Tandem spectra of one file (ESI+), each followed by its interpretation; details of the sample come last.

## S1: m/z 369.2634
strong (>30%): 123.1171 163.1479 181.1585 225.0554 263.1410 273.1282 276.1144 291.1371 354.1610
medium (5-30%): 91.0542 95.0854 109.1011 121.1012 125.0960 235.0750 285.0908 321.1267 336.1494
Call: Small ions: 163.1479 C12H19+, 125.0960 C8H13O+, 123.1171 C9H15+, 121.1012 C9H13+, 109.1011 C8H13+, 95.0854 C7H11+, 91.0542 C7H7+. Often a marker: 91.0542 (benzyl or tropylium); isomers are possible. No confident formula. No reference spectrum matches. tR 11.0 min.

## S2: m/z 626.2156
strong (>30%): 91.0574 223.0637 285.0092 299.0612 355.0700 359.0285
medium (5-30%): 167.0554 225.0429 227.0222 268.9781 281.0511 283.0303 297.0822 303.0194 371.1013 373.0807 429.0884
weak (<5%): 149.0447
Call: Likely siloxane background ion. tR 11.1 min.

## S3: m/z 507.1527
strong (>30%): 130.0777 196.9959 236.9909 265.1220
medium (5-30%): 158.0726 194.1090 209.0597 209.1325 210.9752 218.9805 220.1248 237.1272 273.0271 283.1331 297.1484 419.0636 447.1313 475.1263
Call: Likely calcium adduct ion: CaC15H35N2O12S+. tR 11.1 min.

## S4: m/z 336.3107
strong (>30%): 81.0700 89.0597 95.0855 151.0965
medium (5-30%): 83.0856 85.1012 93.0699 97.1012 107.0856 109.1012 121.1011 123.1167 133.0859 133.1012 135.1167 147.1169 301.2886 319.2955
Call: Likely Triethylene Glycol Monododecyl Ether, CCCCCCCCCCCCOCCOCCOCCO or a close isomer (C18H38O4, [M+NH4]+). Likely class: Organooxygen compounds. tR 10.9 min.
Peak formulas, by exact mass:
  81.0700: C6H9+
  83.0856: C6H11+
  85.1012: C6H13+
  93.0699: C7H9+
  95.0855: C7H11+
  97.1012: C7H13+
  107.0856: C8H11+
  109.1012: C8H13+
  121.1011: C9H13+
  123.1167: C9H15+
  133.1012: C10H13+
  135.1167: C10H15+
  147.1169: C11H15+
  151.0965: C6H15O4+
Structure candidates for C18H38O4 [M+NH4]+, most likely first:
  Triethylene Glycol Monododecyl Ether, CCCCCCCCCCCCOCCOCCOCCO (78%)
  2-[2-[2-(3-methylundecoxy)ethoxy]ethoxy]ethanol, CCCCCCCCC(C)CCOCCOCCOCCO (3%)
  other (19%)

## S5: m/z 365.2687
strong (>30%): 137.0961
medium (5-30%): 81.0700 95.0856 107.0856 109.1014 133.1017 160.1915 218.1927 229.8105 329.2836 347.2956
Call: Tentative composition C22H37O4+. tR 10.9 min.
Peak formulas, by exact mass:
  81.0700: C6H9+
  95.0856: C7H11+
  107.0856: C8H11+
  109.1014: C8H13+
  133.1017: C10H13+
  137.0961: C9H13O+
Structure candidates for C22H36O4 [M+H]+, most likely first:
  C=CC(C)(O)CC(O)C=C(C)CC(C=C(C)CCC=C(C)C)OC(C)=O (16%)
  CC(=O)C1(O)C(C)CC2C3CCC4CC(O)CCC4(C)C3C(O)CC21C (15%)
  C=CC(C)(O)CCC=C(CO)CC(C=C(C)CCC=C(C)C)OC(C)=O (in silico) (3%)
  other (66%)

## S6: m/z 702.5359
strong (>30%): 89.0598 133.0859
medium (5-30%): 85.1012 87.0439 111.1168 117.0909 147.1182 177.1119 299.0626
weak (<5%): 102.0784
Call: Ion C35H76NO12+, likely [M+NH4]+ of C35H72O12; structure open. tR 11.0 min.
Peak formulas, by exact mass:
  85.1012: C6H13+
  87.0439: C4H7O2+
  89.0598: C4H9O2+
  111.1168: C8H15+
  117.0909: C6H13O2+
  133.0859: C6H13O3+
  177.1119: C8H17O4+
Structure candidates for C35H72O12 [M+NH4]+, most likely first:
  CCCCCCCCCCCCCOCCOCCOCCOCCOCCOCCOCCOCCOCCOCCOCCO (47%)
  CC(C)CCCCCCCCCCOCCOCCOCCOCCOCCOCCOCCOCCOCCOCCOCCO (4%)
  other (49%)

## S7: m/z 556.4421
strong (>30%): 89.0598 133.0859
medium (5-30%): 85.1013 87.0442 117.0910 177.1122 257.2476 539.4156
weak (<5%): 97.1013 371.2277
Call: [M+NH4]+ of C28H58O9; a weak lead is Octaethylene glycol monododecyl ether, CCCCCCCCCCCCOCCOCCOCCOCCOCCOCCOCCOCCO or something close to it. tR 10.8 min.
Peak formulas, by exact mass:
  85.1013: C6H13+
  87.0442: C4H7O2+
  89.0598: C4H9O2+
  97.1013: C7H13+
  117.0910: C6H13O2+
  133.0859: C6H13O3+
  177.1122: C8H17O4+
  257.2476: C16H33O2+
  371.2277: C16H35O9+
  539.4156: C28H59O9+ (loss of NH3)
Structure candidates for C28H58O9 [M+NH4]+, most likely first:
  Octaethylene glycol monododecyl ether, CCCCCCCCCCCCOCCOCCOCCOCCOCCOCCOCCOCCO (58%)
  other (42%)

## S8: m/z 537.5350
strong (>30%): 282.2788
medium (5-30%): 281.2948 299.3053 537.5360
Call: Likely N-[2-(hexadecanoylamino)ethyl]hexadecanamide, CCCCCCCCCCCCCCCC(=O)NCCNC(=O)CCCCCCCCCCCCCCC or a close isomer (C34H68N2O2, [M+H]+). tR 11.1 min.
Peak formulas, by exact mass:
  281.2948: C18H37N2+
  282.2788: C18H36NO+
  299.3053: C18H39N2O+
  537.5360: precursor
Structure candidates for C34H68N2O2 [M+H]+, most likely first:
  N-[2-(hexadecanoylamino)ethyl]hexadecanamide, CCCCCCCCCCCCCCCC(=O)NCCNC(=O)CCCCCCCCCCCCCCC (73%)
  2-hexyl-N-[2-(2-hexyldecanoylamino)ethyl]decanamide, CCCCCCCCC(CCCCCC)C(=O)NCCNC(=O)C(CCCCCC)CCCCCCCC (4%)
  other (23%)

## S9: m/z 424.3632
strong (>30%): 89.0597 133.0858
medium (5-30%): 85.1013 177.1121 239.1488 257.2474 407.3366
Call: Likely Laureth-5, CCCCCCCCCCCCOCCOCCOCCOCCOCCO or a close isomer (C22H46O6, [M+NH4]+). tR 10.9 min.
Peak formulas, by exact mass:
  85.1013: C6H13+
  239.1488: C10H23O6+
  407.3366: C22H47O6+ (loss of NH3)
Structure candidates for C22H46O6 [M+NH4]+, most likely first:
  Laureth-5, CCCCCCCCCCCCOCCOCCOCCOCCOCCO (82%)
  other (18%)

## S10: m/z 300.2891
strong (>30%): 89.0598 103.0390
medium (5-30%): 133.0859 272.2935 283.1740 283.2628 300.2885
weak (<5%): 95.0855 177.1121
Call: Composition C18H38NO2+; not identified further. May be an in-source fragment. Much of the strong signal is not assigned to this ion. tR 11.0 min.

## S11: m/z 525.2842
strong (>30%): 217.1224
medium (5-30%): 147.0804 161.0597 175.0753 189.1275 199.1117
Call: Tentative formulas, best first: C31H41O7+ (score 0.65, explains 100%); C23H45N2O9S+ (score 0.14, explains 100%). If right, neutral C31H40O7, [M+H]+. Under C31H41O7+: peaks explained: 217.1224 C14H17O2+, 199.1117 C14H15O+, 189.1275 C13H17O+, 175.0753 C11H11O2+, 161.0597 C10H9O2+, 147.0804 C10H11O+. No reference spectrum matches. tR 11.0 min.

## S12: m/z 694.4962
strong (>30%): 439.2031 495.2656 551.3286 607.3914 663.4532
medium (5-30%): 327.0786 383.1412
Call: Mass differences fit CH5N to 663.4532. Tentative formulas, best first: C43H69NO4P+ (score 0.24, explains 92%). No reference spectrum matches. tR 10.9 min.

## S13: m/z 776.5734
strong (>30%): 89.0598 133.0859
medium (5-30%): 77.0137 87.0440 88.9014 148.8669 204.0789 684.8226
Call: Tentative composition C38H82NO14+. tR 10.8 min.
Peak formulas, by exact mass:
  87.0440: C4H7O2+
  89.0598: C4H9O2+
  133.0859: C6H13O3+
Structure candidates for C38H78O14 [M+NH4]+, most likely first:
  CCCCCCCCCCCCOCCOCCOCCOCCOCCOCCOCCOCCOCCOCCOCCOCCOCCO (42%)
  other (58%)

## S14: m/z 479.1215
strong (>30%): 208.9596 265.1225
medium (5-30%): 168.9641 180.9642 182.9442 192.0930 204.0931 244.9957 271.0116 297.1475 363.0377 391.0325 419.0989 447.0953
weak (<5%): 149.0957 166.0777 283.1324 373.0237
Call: Ion C27H28BrO3+, likely [M+H]+ of C27H27BrO3; structure open. tR 10.9 min.
Peak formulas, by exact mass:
  149.0957: C10H13O+
  168.9641: C7H6Br+
  180.9642: C8H6Br+
  182.9442: C7H4BrO+
  192.0930: C15H12+•
  208.9596: C9H6BrO+
  244.9957: C13H10Br+
  265.1225: C18H17O2+
  271.0116: C15H12Br+
  283.1324: C18H19O3+
  363.0377: C21H16BrO+
  391.0325: C22H16BrO2+ (loss of C5H12O)
  447.0953: C26H24BrO2+ (loss of CH4O)

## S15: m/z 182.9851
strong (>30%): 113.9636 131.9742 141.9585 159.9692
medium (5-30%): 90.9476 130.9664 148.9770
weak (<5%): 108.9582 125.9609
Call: Likely iron adduct ion: FeC5H7N2O2+. tR 11.0 min.

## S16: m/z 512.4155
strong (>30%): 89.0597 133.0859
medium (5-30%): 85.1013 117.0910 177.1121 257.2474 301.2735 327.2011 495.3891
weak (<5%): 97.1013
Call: Likely Dodecylheptaglycol, CCCCCCCCCCCCOCCOCCOCCOCCOCCOCCOCCO or a close isomer (C26H54O8, [M+NH4]+). tR 10.9 min.
Peak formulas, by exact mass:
  85.1013: C6H13+
  89.0597: C4H9O2+
  97.1013: C7H13+
  117.0910: C6H13O2+
  133.0859: C6H13O3+
  177.1121: C8H17O4+
  257.2474: C16H33O2+
  327.2011: C14H31O8+
  495.3891: C26H55O8+ (loss of NH3)
Structure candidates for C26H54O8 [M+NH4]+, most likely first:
  Dodecylheptaglycol, CCCCCCCCCCCCOCCOCCOCCOCCOCCOCCOCCO (70%)
  other (30%)

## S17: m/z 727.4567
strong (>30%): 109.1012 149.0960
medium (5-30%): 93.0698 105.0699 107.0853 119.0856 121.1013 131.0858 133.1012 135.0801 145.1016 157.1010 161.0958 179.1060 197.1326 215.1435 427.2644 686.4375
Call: Tentative composition C46H63O7+. tR 11.0 min.
Peak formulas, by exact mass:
  93.0698: C7H9+
  105.0699: C8H9+
  107.0853: C8H11+
  109.1012: C8H13+
  119.0856: C9H11+
  121.1013: C9H13+
  131.0858: C10H11+
  133.1012: C10H13+
  135.0801: C9H11O+
  145.1016: C11H13+
  149.0960: C10H13O+
  157.1010: C12H13+
  161.0958: C11H13O+
  179.1060: C11H15O2+
  197.1326: C15H17+
  215.1435: C15H19O+
  427.2644: C30H35O2+

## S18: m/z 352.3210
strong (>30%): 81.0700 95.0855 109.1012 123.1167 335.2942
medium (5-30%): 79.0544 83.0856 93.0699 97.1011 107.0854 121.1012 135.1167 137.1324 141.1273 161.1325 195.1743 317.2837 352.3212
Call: A weak lead: FA 22:3, C22H38O2, [M+NH4]+. tR 11.0 min.
Peak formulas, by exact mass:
  79.0544: C6H7+
  81.0700: C6H9+
  83.0856: C6H11+
  93.0699: C7H9+
  95.0855: C7H11+
  97.1011: C7H13+
  107.0854: C8H11+
  109.1012: C8H13+
  121.1012: C9H13+
  123.1167: C9H15+
  135.1167: C10H15+
  137.1324: C10H17+
  141.1273: C9H17O+
  161.1325: C12H17+
  195.1743: C13H23O+
  317.2837: C22H37O+ (loss of H2O + NH3)
  335.2942: C22H39O2+ (loss of NH3)
  352.3212: precursor

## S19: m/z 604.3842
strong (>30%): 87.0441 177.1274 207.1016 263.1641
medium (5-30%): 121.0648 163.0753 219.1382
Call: Likely Cc1cc(CCC(=O)OCCOCCOCCOC(=O)CCc2cc(C)c(O)c(C(C)(C)C)c2)cc(C(C)(C)C)c1O (C34H50O8, [M+NH4]+). tR 11.1 min.
Peak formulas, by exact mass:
  87.0441: C4H7O2+
  121.0648: C8H9O+
  163.0753: C10H11O2+
  177.1274: C12H17O+
  207.1016: C12H15O3+
  219.1382: C14H19O2+
  263.1641: C16H23O3+
Structure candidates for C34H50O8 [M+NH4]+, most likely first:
  Cc1cc(CCC(=O)OCCOCCOCCOC(=O)CCc2cc(C)c(O)c(C(C)(C)C)c2)cc(C(C)(C)C)c1O (85%)
  other (15%)

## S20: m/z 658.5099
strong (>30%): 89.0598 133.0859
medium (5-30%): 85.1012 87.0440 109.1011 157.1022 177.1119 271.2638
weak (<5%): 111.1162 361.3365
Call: [M+NH4]+ of C33H68O11; a weak lead is C13-Alcohol-10-ethoxylate, CCCCCCCCCCCCCOCCOCCOCCOCCOCCOCCOCCOCCOCCOCCO or something close to it. Likely class: Organooxygen compounds. tR 11.1 min.
Peak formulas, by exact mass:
  85.1012: C6H13+
  87.0440: C4H7O2+
  89.0598: C4H9O2+
  109.1011: C8H13+
  111.1162: C8H15+
  133.0859: C6H13O3+
  177.1119: C8H17O4+
  271.2638: C17H35O2+
Structure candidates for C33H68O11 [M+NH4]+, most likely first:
  C13-Alcohol-10-ethoxylate, CCCCCCCCCCCCCOCCOCCOCCOCCOCCOCCOCCOCCOCCOCCO (41%)
  CC(C)CCCCCCCCCCOCCOCCOCCOCCOCCOCCOCCOCCOCCOCCO (5%)
  other (54%)

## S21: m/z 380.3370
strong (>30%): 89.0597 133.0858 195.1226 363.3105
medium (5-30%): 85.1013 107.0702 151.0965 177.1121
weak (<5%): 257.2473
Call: Likely 3,6,9,12-Tetraoxatetracosan-1-ol, CCCCCCCCCCCCOCCOCCOCCOCCO or a close isomer (C20H42O5, [M+NH4]+). Likely class: Organooxygen compounds. tR 10.9 min.
Peak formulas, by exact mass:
  85.1013: C6H13+
  107.0702: C4H11O3+
  151.0965: C6H15O4+
  195.1226: C8H19O5+
  363.3105: C20H43O5+ (loss of NH3)
Structure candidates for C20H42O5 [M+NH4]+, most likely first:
  3,6,9,12-Tetraoxatetracosan-1-ol, CCCCCCCCCCCCOCCOCCOCCOCCO (83%)
  2-[2-[2-[2-(3-methylundecoxy)ethoxy]ethoxy]ethoxy]ethanol, CCCCCCCCC(C)CCOCCOCCOCCOCCO (6%)
  other (11%)

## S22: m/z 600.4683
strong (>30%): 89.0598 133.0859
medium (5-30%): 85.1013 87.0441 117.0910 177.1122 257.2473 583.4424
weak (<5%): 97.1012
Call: [M+NH4]+ of C30H62O10; a weak lead is CCCCCCCCCCOCC(C)OCC(C)OCCOCCOCCOCCOCCOCCOCCO or something close to it. tR 10.8 min.
Peak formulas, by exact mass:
  85.1013: C6H13+
  87.0441: C4H7O2+
  89.0598: C4H9O2+
  97.1012: C7H13+
  117.0910: C6H13O2+
  133.0859: C6H13O3+
  177.1122: C8H17O4+
  257.2473: C16H33O2+
  583.4424: C30H63O10+ (loss of NH3)
Structure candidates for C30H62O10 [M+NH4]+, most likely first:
  CCCCCCCCCCOCC(C)OCC(C)OCCOCCOCCOCCOCCOCCOCCO (50%)
  Polidocanol, CCCCCCCCCCCCOCCOCCOCCOCCOCCOCCOCCOCCOCCO (3%)
  other (47%)

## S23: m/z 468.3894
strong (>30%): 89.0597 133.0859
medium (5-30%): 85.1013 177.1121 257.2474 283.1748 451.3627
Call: Ion C24H54NO7+, likely [M+NH4]+ of C24H50O7; structure open. tR 10.9 min.
Peak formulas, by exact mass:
  85.1013: C6H13+
  257.2474: C16H33O2+
  283.1748: C12H27O7+
  451.3627: C24H51O7+ (loss of NH3)
Structure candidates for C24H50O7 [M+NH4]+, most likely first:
  Hexaethylene glycol monododecyl ether, CCCCCCCCCCCCOCCOCCOCCOCCOCCOCCO (38%)
  CCCCCCCCCCC(C)OCCOCCOCCOCCOCCOCCO (in silico) (5%)
  other (57%)

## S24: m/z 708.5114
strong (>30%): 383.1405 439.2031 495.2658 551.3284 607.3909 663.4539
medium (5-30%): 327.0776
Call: Mass differences fit C2H7N to 663.4539. Tentative formulas, best first: C44H71NO4P+ (score 0.14, explains 93%). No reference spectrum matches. tR 11.0 min.

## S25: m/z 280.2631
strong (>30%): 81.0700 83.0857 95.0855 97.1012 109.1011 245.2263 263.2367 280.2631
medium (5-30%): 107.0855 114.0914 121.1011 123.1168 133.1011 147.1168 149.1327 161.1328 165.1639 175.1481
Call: Probably FA 18:2 amide, C18H33NO, as [M+H]+. tR 10.9 min.
Peak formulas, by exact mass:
  81.0700: C6H9+
  83.0857: C6H11+
  95.0855: C7H11+
  97.1012: C7H13+
  107.0855: C8H11+
  109.1011: C8H13+
  114.0914: C6H12NO+
  121.1011: C9H13+
  123.1168: C9H15+
  133.1011: C10H13+
  147.1168: C11H15+
  149.1327: C11H17+
  165.1639: C12H21+
  245.2263: C18H29+ (loss of H2O + NH3)
  263.2367: C18H31O+ (loss of NH3)
  280.2631: precursor

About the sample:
Source given for the study: environmental samples
Acquired on: Q Exactive
Preparation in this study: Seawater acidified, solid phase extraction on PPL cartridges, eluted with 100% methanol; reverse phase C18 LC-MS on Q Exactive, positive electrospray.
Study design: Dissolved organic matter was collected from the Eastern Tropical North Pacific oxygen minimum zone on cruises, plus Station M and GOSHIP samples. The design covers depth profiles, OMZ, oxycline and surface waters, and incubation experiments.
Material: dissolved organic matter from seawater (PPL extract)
Extract: solid phase extraction (PPL), methanol
Method: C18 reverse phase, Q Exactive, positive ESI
Data set: Lab ETNP 2017 and 2018
Tags: DOM, marine metabolomes
MassIVE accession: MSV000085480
